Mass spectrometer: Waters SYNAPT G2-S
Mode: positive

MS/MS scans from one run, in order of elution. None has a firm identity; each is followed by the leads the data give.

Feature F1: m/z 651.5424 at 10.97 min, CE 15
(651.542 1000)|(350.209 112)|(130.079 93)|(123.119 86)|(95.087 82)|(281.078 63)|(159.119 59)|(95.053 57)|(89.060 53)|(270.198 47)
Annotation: Not annotated.

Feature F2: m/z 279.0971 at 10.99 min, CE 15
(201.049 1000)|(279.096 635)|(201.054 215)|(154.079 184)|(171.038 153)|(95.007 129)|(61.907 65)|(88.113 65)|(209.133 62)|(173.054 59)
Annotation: Neutral losses: C6H6 to 201.049.

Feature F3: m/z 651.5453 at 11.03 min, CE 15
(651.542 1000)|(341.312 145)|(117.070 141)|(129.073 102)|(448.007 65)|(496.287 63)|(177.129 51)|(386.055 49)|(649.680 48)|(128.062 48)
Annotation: No confident match or formula.

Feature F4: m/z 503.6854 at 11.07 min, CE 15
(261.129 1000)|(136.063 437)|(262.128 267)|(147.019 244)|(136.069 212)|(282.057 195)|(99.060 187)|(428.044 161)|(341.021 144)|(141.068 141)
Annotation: Likely multiply charged ion. Another ion of the same compound would help confirm this. (p = 0.90)

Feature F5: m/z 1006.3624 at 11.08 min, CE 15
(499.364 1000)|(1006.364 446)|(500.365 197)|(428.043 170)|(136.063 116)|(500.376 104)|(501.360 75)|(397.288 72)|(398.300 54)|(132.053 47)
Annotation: Palmityl-CoA, CCCCCCCCCCCCCCCC(=O)SCCNC(=O)CCNC(=O)C(O)C(C)(C)COP(=O)(O)OP(=O)(O)OCC1OC(n2cnc3c(N)ncnc32)C(O)C1OP(=O)(O)O or a close isomer (C37H66N7O17P3S, [M+H]+). A better scan would help confirm this. (p = 0.92).
Candidates for C37H66N7O17P3S [M+H]+, with the chance of each: Palmityl-CoA, CCCCCCCCCCCCCCCC(=O)SCCNC(=O)CCNC(=O)C(O)C(C)(C)COP(=O)(O)OP(=O)(O)OCC1OC(n2cnc3c(N)ncnc32)C(O)C1OP(=O)(O)O (22%); methylpentadecanoyl-CoA, CCCCCCCCCCCCCC(C)C(=O)SCCNC(=O)CCNC(=O)C(O)C(C)(C)COP(=O)(O)OP(=O)(O)OCC1OC(n2cnc3c(N)ncnc32)C(O)C1OP(=O)(O)O (6%); CCCCCCCCCC(C)CCCCC(=O)SCCNC(=O)CCNC(=O)C(O)C(C)(C)COP(=O)(O)OP(=O)(O)OCC1OC(n2cnc3c(N)ncnc32)C(O)C1OP(=O)(O)O (3%); CCCC(C)CCCCCCCCCCC(=O)SCCNC(=O)CCNC(=O)C(O)C(C)(C)COP(=O)(O)OP(=O)(O)OCC1OC(n2cnc3c(N)ncnc32)C(O)C1OP(=O)(O)O (3%); something else (66%)

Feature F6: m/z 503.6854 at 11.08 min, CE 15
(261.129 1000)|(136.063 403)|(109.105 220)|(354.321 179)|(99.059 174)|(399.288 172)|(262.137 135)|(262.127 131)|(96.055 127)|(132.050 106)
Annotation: Likely multiply charged ion. Another ion of the same compound would help confirm this. (p = 0.90)

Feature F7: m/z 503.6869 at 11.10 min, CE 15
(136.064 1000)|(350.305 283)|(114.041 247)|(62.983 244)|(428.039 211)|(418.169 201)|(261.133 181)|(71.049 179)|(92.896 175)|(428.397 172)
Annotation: Likely multiply charged ion. Another ion of the same compound would help confirm this. (p = 0.90)

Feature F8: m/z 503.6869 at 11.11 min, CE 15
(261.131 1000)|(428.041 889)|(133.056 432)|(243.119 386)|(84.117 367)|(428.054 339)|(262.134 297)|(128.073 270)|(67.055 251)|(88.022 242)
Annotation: Likely multiply charged ion. Another ion of the same compound would help confirm this. (p = 0.90)

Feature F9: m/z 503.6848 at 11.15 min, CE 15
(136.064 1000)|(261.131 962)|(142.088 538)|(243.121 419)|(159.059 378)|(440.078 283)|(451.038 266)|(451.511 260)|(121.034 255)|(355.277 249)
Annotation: Likely multiply charged ion. Another ion of the same compound would help confirm this. (p = 0.90)

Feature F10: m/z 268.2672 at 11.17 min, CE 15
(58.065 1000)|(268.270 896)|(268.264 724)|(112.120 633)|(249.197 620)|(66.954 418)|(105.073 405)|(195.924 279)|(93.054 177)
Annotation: No confident match or formula.

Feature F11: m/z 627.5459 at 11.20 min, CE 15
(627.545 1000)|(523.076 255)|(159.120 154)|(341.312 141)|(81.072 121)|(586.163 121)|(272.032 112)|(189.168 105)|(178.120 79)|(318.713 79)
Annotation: No annotation.

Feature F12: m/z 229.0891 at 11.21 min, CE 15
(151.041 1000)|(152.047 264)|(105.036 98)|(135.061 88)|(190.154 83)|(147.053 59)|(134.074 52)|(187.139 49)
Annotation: Tentative formulas, best first: C11H17O3S+, score 0.33. Neutral losses: C6H6 to 151.041.

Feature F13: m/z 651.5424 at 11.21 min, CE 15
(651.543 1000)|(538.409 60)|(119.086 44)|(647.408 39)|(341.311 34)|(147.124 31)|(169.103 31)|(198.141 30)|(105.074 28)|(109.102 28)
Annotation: No confident match or formula.

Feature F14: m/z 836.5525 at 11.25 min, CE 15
(651.542 1000)|(652.545 504)|(836.548 71) "C46H79NO10P+ (precursor)"|(653.552 68) "C43H73O4+"|(117.071 45) "C9H9+"
Annotation: A weak lead: PS 40:6, C46H78NO10P, [M+H]+. A better scan would help confirm this. (p = 0.64)

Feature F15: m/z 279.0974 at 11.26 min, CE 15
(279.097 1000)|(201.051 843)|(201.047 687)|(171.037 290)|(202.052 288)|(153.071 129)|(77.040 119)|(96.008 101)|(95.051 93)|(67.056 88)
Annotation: Neutral losses: C6H6 to 201.051.

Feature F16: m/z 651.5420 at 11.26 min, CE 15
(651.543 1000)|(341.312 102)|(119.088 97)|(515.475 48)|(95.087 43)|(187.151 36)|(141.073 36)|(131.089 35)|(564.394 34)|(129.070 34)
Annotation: Unassigned.

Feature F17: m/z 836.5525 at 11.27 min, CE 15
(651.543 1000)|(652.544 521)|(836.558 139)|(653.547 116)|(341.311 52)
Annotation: A weak lead: PS 40:6, C46H78NO10P, [M+H]+. A better scan would help confirm this. (p = 0.64)

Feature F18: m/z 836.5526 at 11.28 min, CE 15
(651.543 1000)|(652.553 294)|(652.538 145)|(653.551 120) "C43H73O4+"|(836.550 73) "C46H79NO10P+ (precursor)"
Annotation: A weak lead: PS 40:6, C46H78NO10P, [M+H]+. A better scan would help confirm this. (p = 0.68)

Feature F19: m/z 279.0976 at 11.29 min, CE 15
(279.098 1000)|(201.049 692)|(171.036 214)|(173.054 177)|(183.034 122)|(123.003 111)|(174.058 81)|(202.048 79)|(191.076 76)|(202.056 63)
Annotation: Neutral losses: C6H6 to 201.049.

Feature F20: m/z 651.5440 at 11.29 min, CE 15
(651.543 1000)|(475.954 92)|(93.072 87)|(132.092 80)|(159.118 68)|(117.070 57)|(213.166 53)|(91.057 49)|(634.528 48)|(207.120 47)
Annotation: Not annotated.

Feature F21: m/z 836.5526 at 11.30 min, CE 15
(651.544 1000)|(652.546 535)|(653.548 93)|(836.548 66) "C46H79NO10P+ (precursor)"|(653.561 47)|(342.313 42) "C24H40N+"
Annotation: C46H79NO10P+; most likely C46H78NO10P as [M+H]+. No structure assigned. A better scan would help confirm this. (p = 0.82)

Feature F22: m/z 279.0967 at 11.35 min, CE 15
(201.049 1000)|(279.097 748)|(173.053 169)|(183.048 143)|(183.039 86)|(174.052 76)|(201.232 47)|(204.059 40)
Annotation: Neutral losses: C6H6 to 201.049.

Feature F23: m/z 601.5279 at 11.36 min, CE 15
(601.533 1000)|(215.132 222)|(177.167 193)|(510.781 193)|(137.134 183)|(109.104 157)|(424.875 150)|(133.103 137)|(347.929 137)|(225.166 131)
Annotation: Unassigned.

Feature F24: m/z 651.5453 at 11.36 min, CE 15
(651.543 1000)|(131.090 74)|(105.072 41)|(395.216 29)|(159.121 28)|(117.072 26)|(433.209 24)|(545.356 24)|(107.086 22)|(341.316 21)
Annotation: Ion formula probably C42H76KO2+. Another ion of the same compound would help confirm this.

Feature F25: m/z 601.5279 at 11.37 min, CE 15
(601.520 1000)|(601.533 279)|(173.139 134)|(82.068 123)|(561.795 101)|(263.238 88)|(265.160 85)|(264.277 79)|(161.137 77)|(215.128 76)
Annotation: No annotation.

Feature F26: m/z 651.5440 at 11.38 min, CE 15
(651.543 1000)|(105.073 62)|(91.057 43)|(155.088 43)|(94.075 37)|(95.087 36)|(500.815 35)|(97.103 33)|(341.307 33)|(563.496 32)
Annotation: Unassigned.

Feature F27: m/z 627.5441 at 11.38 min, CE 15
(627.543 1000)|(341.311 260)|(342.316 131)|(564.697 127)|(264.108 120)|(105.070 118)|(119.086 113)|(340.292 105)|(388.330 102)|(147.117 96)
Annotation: No annotation.

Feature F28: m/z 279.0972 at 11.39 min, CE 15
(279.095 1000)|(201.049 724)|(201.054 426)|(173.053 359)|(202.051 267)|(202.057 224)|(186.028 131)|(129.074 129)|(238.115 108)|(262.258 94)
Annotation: Neutral losses: C6H6 to 201.049.

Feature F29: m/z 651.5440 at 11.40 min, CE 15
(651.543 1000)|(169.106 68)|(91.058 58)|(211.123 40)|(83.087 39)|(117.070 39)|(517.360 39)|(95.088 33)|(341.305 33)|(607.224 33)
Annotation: Ion formula probably C42H76KO2+. Another ion of the same compound would help confirm this.

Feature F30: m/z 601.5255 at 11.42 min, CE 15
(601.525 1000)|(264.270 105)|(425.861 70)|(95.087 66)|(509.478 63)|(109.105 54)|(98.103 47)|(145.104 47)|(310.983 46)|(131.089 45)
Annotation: No confident match or formula.

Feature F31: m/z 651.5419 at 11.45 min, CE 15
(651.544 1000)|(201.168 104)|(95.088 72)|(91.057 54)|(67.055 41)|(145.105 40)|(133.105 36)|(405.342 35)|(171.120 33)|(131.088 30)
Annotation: Unknown.

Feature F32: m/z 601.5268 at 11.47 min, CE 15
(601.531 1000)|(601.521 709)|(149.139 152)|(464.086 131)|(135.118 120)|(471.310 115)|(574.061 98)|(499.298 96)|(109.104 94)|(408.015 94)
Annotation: No confident match or formula.

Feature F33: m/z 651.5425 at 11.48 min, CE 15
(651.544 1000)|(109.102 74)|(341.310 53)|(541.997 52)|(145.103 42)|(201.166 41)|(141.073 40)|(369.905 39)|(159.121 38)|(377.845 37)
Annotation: No annotation.

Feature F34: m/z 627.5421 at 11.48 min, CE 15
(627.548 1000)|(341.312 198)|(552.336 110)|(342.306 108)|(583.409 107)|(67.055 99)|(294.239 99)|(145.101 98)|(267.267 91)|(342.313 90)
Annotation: Unknown.
